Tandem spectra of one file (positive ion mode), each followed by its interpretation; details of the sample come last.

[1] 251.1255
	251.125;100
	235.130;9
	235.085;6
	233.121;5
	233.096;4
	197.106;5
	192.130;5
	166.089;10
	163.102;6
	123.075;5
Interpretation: Best ion formula, uncertain: C12H20NaO4+. Another ion of the same compound would help confirm this. Retention time: 229 s.

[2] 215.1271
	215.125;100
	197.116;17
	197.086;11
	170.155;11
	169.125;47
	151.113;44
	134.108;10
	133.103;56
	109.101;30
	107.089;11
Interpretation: Mass differences fit H2O to 197.116, CH2O2 + H2O to 151.113. Formula: undetermined. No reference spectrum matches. Retention time: 231 s.

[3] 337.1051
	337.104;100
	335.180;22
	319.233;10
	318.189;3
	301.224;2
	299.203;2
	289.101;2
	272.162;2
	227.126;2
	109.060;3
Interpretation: Best ion formula, uncertain: C18H18NaO5+. Another ion of the same compound would help confirm this. Retention time: 231 s.

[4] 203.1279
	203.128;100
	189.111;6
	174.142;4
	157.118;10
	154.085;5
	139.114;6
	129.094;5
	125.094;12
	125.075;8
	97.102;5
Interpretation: Composition C10H19O4+; not identified further. A better scan would help confirm this. Retention time: 233 s.

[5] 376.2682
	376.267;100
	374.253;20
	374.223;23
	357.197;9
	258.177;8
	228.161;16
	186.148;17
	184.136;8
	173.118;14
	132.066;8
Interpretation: Best ion formula, uncertain: C19H38NO6+. The call may need more than this one scan. Retention time: 234 s.

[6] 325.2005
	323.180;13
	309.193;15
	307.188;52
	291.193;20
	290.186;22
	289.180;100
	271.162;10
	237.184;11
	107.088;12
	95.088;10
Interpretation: Likely formula C18H28O5 ([M+H]+, ion C18H29O5+). A better scan would help confirm this. (p = 0.76). Retention time: 234 s.
Fragment ions: 307.188 C18H27O4+; 289.180 C18H25O3+; 237.184 C15H25O2+

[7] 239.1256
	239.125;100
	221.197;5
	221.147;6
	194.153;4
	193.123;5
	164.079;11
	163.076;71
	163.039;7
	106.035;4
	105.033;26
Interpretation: Likely formula C13H18O4 ([M+H]+, ion C13H19O4+). Class: Benzene and substituted derivatives. A better scan would help confirm this. (p = 0.93). Retention time: 235 s.
Fragment ions: 239.125 C13H19O4+ (precursor); 193.123 C12H17O2+; 163.076 C10H11O2+; 105.033 C7H5O+
Chance of each structure for C13H18O4 [M+H]+: 1-(2-hydroxypropoxy)propan-2-yl benzoate, CC(O)COCC(C)OC(=O)c1ccccc1 (30%); 3-(3-hydroxypropoxy)propyl benzoate, O=C(OCCCOCCCO)c1ccccc1 (11%); 2-(2-hydroxypropoxy)propyl benzoate, CC(O)COC(C)COC(=O)c1ccccc1 (5%); 1-(1-hydroxypropan-2-yloxy)propan-2-yl benzoate, CC(CO)OCC(C)OC(=O)c1ccccc1 (5%); 2-(1-hydroxypropan-2-yloxy)propyl benzoate, CC(CO)OC(C)COC(=O)c1ccccc1 (3%); none of these (46%)

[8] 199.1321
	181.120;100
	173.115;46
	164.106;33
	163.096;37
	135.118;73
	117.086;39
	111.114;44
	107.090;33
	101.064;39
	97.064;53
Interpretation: Composition C11H19O3+; not identified further. Retention time: 235 s.

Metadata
Source: Homo sapiens
MS platform: maXis
Sample metadata: method: reverse phase C18, positive ESI, maXis II; treatment: decomposition of donor body outdoors; clinical group: deceased; extract: 80% methanol; material: skin swab
Data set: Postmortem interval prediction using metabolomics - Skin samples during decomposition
